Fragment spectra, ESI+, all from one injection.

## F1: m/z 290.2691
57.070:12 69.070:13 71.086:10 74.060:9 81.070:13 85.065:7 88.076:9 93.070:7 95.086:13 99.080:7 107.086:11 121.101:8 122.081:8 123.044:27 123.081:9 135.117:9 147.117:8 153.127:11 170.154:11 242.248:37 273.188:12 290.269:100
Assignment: Best ion formula, uncertain: C16H36NO3+. RT 4.4 min.
Peak formulas, by exact mass: 290.269: precursor; 242.248: C15H32NO+ loss of CH4O2; 153.127: C10H17O+; 147.117: C11H15+; 135.117: C10H15+; 123.081: C8H11O+; 122.081: C4H12NO3+; 121.101: C9H13+; 107.086: C8H11+; 99.080: C6H11O+; 95.086: C7H11+; 93.070: C7H9+; 88.076: C4H10NO+; 85.065: C5H9O+; 81.070: C6H9+; 74.060: C3H8NO+; 71.086: C5H11+; 69.070: C5H9+; 57.070: C4H9+
Candidates for C16H36NO3 [M]+, with the chance of each: dodecyl-hydroxy-bis(2-hydroxyethyl)azanium, CCCCCCCCCCCC[N+](O)(CCO)CCO, p=0.22; CCCCCCCCCCCC[N+](CO)(CO)CCO (in silico), p=0.03; not listed, p=0.75

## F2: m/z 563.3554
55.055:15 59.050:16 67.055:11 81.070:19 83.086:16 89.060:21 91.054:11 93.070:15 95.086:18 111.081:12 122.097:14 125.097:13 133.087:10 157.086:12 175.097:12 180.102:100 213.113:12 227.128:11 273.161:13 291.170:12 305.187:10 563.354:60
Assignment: Best ion formula, uncertain: C30H52NaO8+. This ion alone may not settle the call. RT 4.4 min.
Peak formulas, by exact mass: 563.354: precursor; 227.128: C12H19O4+; 213.113: C11H17O4+; 175.097: C8H15O4+; 157.086: C8H13O3+; 125.097: C8H13O+; 111.081: C7H11O+; 95.086: C7H11+; 93.070: C7H9+; 91.054: C7H7+; 83.086: C6H11+; 81.070: C6H9+; 67.055: C5H7+; 59.050: C3H7O+; 55.055: C4H7+

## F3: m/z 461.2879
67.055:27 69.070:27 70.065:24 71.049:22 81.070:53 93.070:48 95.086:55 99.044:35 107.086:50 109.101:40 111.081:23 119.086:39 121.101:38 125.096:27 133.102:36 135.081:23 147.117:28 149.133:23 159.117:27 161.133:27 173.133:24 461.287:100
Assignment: By mass alone: 173.133 C13H17+, 161.133 C12H17+, 159.117 C12H15+, 149.133 C11H17+, 147.117 C11H15+, 135.081 C9H11O+, 133.102 C10H13+, 125.096 C8H13O+, 121.101 C9H13+, 119.086 C9H11+, 111.081 C7H11O+, 109.101 C8H13+, 107.086 C8H11+, 99.044 C5H7O2+, 95.086 C7H11+, 93.070 C7H9+, 81.070 C6H9+, 71.049 C4H7O+, 70.065 C4H8N+, 69.070 C5H9+, 67.055 C5H7+. RT 4.4 min.

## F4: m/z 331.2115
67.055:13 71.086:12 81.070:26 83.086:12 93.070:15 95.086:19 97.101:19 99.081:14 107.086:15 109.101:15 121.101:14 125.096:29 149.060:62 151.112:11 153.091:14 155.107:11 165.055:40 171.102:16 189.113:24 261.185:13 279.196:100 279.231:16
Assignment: Likely formula C17H30O6 ([M+H]+, ion C17H31O6+). RT 4.4 min.
Peak formulas, by exact mass: 189.113: C9H17O4+; 171.102: C9H15O3+; 165.055: C9H9O3+; 155.107: C9H15O2+; 153.091: C9H13O2+; 151.112: C10H15O+; 149.060: C9H9O2+; 125.096: C8H13O+; 121.101: C9H13+; 109.101: C8H13+; 107.086: C8H11+; 99.081: C6H11O+; 97.101: C7H13+; 95.086: C7H11+; 93.070: C7H9+; 83.086: C6H11+; 81.070: C6H9+; 71.086: C5H11+; 67.055: C5H7+

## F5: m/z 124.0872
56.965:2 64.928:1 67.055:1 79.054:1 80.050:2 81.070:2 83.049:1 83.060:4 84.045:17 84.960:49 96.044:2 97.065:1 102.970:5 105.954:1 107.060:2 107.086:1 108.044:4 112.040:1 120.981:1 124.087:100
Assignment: Best ion formula, uncertain: C6H10N3+. The call may need more than this one scan. RT 4.4 min.

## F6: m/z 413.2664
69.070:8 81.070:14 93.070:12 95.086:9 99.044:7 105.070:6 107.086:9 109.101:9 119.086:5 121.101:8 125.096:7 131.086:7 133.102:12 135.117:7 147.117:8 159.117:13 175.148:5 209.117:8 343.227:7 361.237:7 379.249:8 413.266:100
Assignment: Best ion formula, uncertain: C24H38NaO4+. RT 4.4 min.
Peak formulas, by exact mass: 413.266: precursor; 361.237: C20H34NaO4+ loss of C4H4; 343.227: C22H31O3+ loss of C2H7NaO; 209.117: C12H17O3+; 175.148: C13H19+; 159.117: C12H15+; 147.117: C11H15+; 135.117: C10H15+; 133.102: C10H13+; 131.086: C10H11+; 125.096: C8H13O+; 121.101: C9H13+; 119.086: C9H11+; 109.101: C8H13+; 107.086: C8H11+; 105.070: C8H9+; 99.044: C5H7O2+; 95.086: C7H11+; 93.070: C7H9+; 81.070: C6H9+; 69.070: C5H9+
Candidates for C24H38O4 [M+Na]+, with the chance of each: 3a,7k-chenodeoxy-cholic-acid, CC(CCC(=O)O)C1CCC2C3C(=O)CC4CC(O)CCC4(C)C3CCC12C, p=0.26; not listed, p=0.74

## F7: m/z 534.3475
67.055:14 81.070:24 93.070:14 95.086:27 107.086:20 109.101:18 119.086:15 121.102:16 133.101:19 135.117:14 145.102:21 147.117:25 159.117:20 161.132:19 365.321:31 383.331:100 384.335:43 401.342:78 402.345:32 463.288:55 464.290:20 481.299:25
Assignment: Likely formula C27H48O7S ([M+NH4]+, ion C27H52NO7S+). Class: Steroids and steroid derivatives. RT 4.5 min.
Peak formulas, by exact mass: 481.299: C27H45O5S+ loss of 2 H2O + NH3; 463.288: C27H43O4S+ loss of H9NO3; 161.132: C12H17+; 159.117: C12H15+; 147.117: C11H15+; 145.102: C11H13+; 135.117: C10H15+; 133.101: C10H13+; 121.102: C9H13+; 119.086: C9H11+; 109.101: C8H13+; 107.086: C8H11+; 95.086: C7H11+; 93.070: C7H9+; 81.070: C6H9+; 67.055: C5H7+
Candidates for C27H48O7S [M+NH4]+, with the chance of each: CC(CCCC(C)C1CCC2C3C(O)CC4CC(O)CCC4(C)C3CC(O)C12C)COS(=O)(=O)O (in silico), p=0.13; not listed, p=0.87

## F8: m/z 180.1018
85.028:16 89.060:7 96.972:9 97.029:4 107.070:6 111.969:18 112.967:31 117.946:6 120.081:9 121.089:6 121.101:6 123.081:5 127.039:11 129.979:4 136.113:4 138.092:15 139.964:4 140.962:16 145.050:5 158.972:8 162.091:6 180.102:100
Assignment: Precursor loses H2O to 162.091, C2H2O to 138.092, CO2 to 136.113, C2H4O2 to 120.081. By mass alone: 138.092 C8H12NO+, 136.113 C9H14N+, 123.081 C8H11O+, 121.101 C9H13+, 120.081 C8H10N+, 97.029 C5H5O2+, 85.028 C4H5O2+. RT 4.5 min.

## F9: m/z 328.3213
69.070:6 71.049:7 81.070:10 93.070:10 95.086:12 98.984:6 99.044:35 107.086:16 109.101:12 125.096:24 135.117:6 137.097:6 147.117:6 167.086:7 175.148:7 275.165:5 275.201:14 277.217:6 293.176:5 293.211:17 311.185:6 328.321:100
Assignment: Best ion formula, uncertain: C20H42NO2+. RT 4.5 min.
Peak formulas, by exact mass: 328.321: precursor; 175.148: C13H19+; 147.117: C11H15+; 137.097: C9H13O+; 135.117: C10H15+; 125.096: C8H13O+; 109.101: C8H13+; 107.086: C8H11+; 99.044: C5H7O2+; 95.086: C7H11+; 93.070: C7H9+; 81.070: C6H9+; 71.049: C4H7O+; 69.070: C5H9+

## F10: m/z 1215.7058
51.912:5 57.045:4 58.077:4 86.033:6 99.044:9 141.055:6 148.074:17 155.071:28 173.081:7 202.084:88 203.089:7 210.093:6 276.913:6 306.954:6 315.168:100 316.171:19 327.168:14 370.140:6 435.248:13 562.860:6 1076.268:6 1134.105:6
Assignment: Best ion formula, uncertain: C66H96N8NaO12+. RT 4.5 min.
Peak formulas, by exact mass: 173.081: C8H13O4+; 155.071: C8H11O3+; 148.074: C7H11NNaO+; 141.055: C7H9O3+; 99.044: C5H7O2+
Candidates for C33H48N4O6 [2M+Na]+, with the chance of each: Stercobilinogen, CCC1C(=O)NC(Cc2[nH]c(Cc3[nH]c(CC4NC(=O)C(C)C4CC)c(C)c3CCC(=O)O)c(CCC(=O)O)c2C)C1C, p=0.30; not listed, p=0.70

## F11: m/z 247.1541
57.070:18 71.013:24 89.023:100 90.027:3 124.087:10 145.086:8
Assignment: [M+H]+ of C12H22O5; best candidate, uncertain: dibutyl (s)-malate, CCCCOC(=O)CC(O)C(=O)OCCCC. RT 4.5 min.
Peak formulas, by exact mass: 145.086: C7H13O3+; 89.023: C3H5O3+; 71.013: C3H3O2+; 57.070: C4H9+
Candidates for C12H22O5 [M+H]+, with the chance of each: dibutyl (s)-malate, CCCCOC(=O)CC(O)C(=O)OCCCC, p=0.67; not listed, p=0.33

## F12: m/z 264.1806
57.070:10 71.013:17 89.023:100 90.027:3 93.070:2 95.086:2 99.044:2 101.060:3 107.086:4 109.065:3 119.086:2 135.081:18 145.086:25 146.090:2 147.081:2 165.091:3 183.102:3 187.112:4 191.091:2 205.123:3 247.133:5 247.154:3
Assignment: Likely dibutyl (s)-malate, CCCCOC(=O)CC(O)C(=O)OCCCC (C12H22O5, [M+NH4]+). RT 4.5 min.
Peak formulas, by exact mass: 145.086: C7H13O3+; 135.081: C9H11O+; 89.023: C3H5O3+; 71.013: C3H3O2+; 57.070: C4H9+ (piece *CCCC)
Candidates for C12H22O5 [M+NH4]+, with the chance of each: dibutyl (s)-malate, CCCCOC(=O)CC(O)C(=O)OCCCC, p=0.71; not listed, p=0.29

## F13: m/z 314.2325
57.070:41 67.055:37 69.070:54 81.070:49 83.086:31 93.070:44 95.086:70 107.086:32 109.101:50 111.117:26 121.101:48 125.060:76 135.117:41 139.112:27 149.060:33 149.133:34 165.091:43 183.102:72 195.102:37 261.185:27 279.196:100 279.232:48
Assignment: Best ion formula, uncertain: C17H32NO4+. RT 4.5 min.
Peak formulas, by exact mass: 279.196: C17H27O3+ loss of H2O + NH3; 261.185: C17H25O2+ loss of 2 H2O + NH3; 183.102: C10H15O3+; 165.091: C10H13O2+; 149.133: C11H17+; 149.060: C9H9O2+; 139.112: C9H15O+; 135.117: C10H15+; 125.060: C7H9O2+; 121.101: C9H13+; 111.117: C8H15+; 109.101: C8H13+; 107.086: C8H11+; 95.086: C7H11+; 93.070: C7H9+; 83.086: C6H11+; 81.070: C6H9+; 69.070: C5H9+; 67.055: C5H7+; 57.070: C4H9+

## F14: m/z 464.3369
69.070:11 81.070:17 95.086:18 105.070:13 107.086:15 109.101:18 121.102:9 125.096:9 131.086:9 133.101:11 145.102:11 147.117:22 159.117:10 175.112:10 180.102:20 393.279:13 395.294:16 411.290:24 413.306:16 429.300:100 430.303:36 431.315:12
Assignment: Best ion formula, uncertain: C27H46NO5+. RT 4.6 min.
Peak formulas, by exact mass: 429.300: C27H41O4+ loss of H2O + NH3; 411.290: C27H39O3+ loss of 2 H2O + NH3; 393.279: C27H37O2+ loss of H9NO3; 180.102: C10H14NO2+; 175.112: C12H15O+; 159.117: C12H15+; 147.117: C11H15+; 145.102: C11H13+; 133.101: C10H13+; 131.086: C10H11+; 125.096: C8H13O+; 121.102: C9H13+; 109.101: C8H13+; 107.086: C8H11+; 105.070: C8H9+; 95.086: C7H11+; 81.070: C6H9+; 69.070: C5H9+

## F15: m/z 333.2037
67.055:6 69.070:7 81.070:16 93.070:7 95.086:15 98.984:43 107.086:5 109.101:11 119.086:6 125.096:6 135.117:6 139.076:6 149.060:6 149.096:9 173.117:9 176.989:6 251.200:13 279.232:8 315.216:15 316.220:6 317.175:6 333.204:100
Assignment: Likely formula C18H30O4 ([M+Na]+, ion C18H30NaO4+). A better scan would help confirm this. RT 4.6 min.
Peak formulas, by exact mass: 333.204: precursor; 251.200: C16H27O2+ loss of C2H3NaO2; 173.117: C9H17O3+; 149.096: C10H13O+; 149.060: C9H9O2+; 139.076: C8H11O2+; 135.117: C10H15+; 125.096: C8H13O+; 119.086: C9H11+; 109.101: C8H13+; 107.086: C8H11+; 95.086: C7H11+; 93.070: C7H9+; 81.070: C6H9+; 69.070: C5H9+; 67.055: C5H7+

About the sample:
Sample origin: Homo sapiens
Acquired on: Q Exactive
Study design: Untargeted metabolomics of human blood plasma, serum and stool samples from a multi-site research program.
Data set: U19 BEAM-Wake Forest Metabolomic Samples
Keywords: Serum, Plasma, Fecal
Accession: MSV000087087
